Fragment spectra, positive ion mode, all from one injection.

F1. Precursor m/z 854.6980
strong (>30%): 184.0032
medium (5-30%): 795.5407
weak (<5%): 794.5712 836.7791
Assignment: Tentative composition C50H97NO7P+. This scan alone may not settle the call. RT 1445 s.

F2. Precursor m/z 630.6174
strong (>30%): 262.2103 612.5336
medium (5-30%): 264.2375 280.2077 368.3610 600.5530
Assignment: Tentative composition C42H80NO2+. This scan alone may not settle the call. Much of the strong signal is not assigned to this ion. RT 1473 s.

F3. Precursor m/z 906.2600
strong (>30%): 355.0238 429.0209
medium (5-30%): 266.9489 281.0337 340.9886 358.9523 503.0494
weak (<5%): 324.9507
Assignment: Likely siloxane background ion. This scan alone may not settle the call. Estimated probability 0.93. RT 1438 s.

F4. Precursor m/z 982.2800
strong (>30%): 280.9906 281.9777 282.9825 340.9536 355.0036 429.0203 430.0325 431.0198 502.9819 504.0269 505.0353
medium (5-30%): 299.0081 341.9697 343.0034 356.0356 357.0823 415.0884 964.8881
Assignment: Tentative composition C43H52NO25+. This scan alone may not settle the call. RT 1471 s.

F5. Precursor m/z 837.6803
strong (>30%): 654.6155 778.6082 [C44H86NNaO6P+ (C3H9N lost)]
medium (5-30%): 146.9818 [C2H5NaO4P+]
weak (<5%): 837.6824 [C47H95N2NaO6P+ precursor]
Assignment: Likely the lipid SM 42:1;O2 (C47H95N2O6P, [M+Na]+). Estimated probability 0.83. RT 1459 s.

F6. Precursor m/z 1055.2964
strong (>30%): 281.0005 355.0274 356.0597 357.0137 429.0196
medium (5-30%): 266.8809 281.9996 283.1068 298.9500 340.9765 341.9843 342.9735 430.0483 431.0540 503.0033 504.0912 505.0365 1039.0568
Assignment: Likely siloxane background ion. This scan alone may not settle the call. Estimated probability 0.93. RT 1496 s.

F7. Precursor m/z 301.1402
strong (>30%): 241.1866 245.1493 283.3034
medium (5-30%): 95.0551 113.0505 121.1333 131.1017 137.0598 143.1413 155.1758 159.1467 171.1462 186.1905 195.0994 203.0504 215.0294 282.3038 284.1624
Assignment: The ion is C16H22NaO4+. This ion alone may not settle the call. RT 1468 s.

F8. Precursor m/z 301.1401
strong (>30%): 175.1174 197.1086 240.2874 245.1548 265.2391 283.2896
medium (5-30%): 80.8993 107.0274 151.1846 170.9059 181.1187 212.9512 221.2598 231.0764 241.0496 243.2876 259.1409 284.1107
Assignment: The ion is C16H22NaO4+. This ion alone may not settle the call. RT 1488 s.

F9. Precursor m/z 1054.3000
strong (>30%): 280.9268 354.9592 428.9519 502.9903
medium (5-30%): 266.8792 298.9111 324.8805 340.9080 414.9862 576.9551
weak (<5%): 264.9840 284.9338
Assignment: Likely siloxane background ion. This scan alone may not settle the call. Estimated probability 0.93. RT 1496 s.

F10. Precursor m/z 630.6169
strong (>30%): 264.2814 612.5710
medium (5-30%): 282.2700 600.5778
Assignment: The ion is C42H80NO2+. This scan alone may not settle the call. Much of the strong signal is not assigned to this ion. RT 1462 s.

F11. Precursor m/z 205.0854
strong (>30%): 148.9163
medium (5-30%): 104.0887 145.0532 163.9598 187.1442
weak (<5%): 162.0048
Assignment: The ion is C12H13O3+. This scan alone may not settle the call. Much of the strong signal is not assigned to this ion. RT 1489 s.

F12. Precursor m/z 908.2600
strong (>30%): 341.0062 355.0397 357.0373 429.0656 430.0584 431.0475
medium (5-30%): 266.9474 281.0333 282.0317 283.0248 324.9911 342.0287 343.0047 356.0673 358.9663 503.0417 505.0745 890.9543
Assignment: Likely siloxane background ion. This scan alone may not settle the call. Estimated probability 0.93. RT 1438 s.

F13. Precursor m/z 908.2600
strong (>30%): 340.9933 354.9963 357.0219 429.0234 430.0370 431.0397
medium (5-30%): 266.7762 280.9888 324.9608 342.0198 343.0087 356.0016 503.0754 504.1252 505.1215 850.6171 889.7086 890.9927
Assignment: Likely siloxane background ion. This scan alone may not settle the call. Estimated probability 0.93. RT 1447 s.

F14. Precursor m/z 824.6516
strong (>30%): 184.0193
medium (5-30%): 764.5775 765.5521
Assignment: Tentative composition C48H91NO7P+. This scan alone may not settle the call. Much of the strong signal is not assigned to this ion. RT 1383 s.

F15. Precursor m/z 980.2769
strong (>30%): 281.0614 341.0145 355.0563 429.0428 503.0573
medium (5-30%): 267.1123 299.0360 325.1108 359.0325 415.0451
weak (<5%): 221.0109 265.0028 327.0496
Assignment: Likely siloxane background ion. This scan alone may not settle the call. Estimated probability 0.93. RT 1470 s.

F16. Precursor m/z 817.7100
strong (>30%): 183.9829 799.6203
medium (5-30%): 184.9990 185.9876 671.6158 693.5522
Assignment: Tentative composition C47H98N2O6P+. This scan alone may not settle the call. Much of the strong signal is not assigned to this ion. RT 1443 s.

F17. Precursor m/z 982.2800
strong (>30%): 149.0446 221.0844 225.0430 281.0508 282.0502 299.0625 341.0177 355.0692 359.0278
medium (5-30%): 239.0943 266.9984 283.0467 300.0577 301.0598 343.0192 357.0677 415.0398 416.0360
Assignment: By mass alone: 149.0446 C5H9O5+. No formula scored well. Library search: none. RT 1480 s.

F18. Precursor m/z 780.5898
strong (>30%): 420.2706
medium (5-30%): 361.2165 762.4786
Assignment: The ion is C45H83NO7P+. This scan alone may not settle the call. RT 1378 s.

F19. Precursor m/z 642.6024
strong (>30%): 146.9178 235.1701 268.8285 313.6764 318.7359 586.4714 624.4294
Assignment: C39H80NO5+; most likely C39H76O5 as [M+NH4]+. No structure assigned. RT 1501 s.

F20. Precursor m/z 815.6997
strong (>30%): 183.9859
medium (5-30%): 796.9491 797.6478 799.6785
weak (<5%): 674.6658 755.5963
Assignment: The ion is C47H96N2O6P+. This scan alone may not settle the call. RT 1492 s.

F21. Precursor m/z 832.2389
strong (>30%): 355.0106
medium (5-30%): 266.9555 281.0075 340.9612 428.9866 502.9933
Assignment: Likely siloxane background ion. This scan alone may not settle the call. Estimated probability 0.93. RT 1410 s.

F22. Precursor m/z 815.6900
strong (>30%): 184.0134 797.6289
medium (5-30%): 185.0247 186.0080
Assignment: Tentatively the lipid SM 42:2;O2 (C47H93N2O6P, [M+H]+). The selected precursor is its M+2 isotope peak. Estimated probability 0.51. RT 1401 s.

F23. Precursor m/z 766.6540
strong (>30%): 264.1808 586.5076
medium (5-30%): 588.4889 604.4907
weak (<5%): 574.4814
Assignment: The ion is C46H88NO7+. This scan alone may not settle the call. RT 1408 s.

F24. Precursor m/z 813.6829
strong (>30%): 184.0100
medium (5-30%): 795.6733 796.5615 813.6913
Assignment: Tentative composition C47H94N2O6P+. This scan alone may not settle the call. RT 1433 s.

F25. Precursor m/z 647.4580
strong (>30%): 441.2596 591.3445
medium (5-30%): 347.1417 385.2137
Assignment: The ion is C42H64O3P+. This scan alone may not settle the call. RT 1468 s.

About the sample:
Sample origin: Homo sapiens
Mass spectrometer: LTQ Velos ETD
Study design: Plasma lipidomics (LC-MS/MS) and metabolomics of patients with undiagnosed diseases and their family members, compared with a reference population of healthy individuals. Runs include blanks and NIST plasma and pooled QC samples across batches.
Method: LC-MS/MS lipidomics, positive mode
Clinical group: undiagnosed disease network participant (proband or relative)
Material: blood plasma
Data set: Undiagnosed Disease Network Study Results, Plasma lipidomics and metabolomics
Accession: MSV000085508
